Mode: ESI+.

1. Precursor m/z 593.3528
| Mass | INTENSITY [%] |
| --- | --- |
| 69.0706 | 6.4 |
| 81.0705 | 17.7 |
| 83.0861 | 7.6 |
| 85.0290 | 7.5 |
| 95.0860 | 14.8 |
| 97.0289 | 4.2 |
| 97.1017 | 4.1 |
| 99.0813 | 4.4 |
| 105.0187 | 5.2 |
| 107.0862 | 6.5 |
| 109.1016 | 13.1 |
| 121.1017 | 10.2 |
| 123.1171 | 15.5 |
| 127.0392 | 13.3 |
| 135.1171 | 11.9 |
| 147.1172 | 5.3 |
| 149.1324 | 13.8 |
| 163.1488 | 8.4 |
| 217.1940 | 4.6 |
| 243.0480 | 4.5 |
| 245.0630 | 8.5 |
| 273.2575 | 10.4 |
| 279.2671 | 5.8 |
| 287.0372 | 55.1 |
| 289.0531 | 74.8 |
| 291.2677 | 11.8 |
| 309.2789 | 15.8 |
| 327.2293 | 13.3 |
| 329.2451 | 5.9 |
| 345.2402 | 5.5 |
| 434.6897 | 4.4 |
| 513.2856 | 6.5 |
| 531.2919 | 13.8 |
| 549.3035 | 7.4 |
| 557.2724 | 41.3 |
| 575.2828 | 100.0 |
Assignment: Tentative composition C29H53O12+. A better scan would help confirm this. Retention 6.0 min.

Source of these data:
Species named by the depositors: Viridiplantae
MS platform: Orbitrap Fusion
Study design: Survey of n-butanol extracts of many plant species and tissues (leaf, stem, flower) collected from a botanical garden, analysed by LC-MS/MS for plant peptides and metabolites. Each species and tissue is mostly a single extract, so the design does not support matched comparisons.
Material: leaf
Setting: botanical garden, adult live plants
Data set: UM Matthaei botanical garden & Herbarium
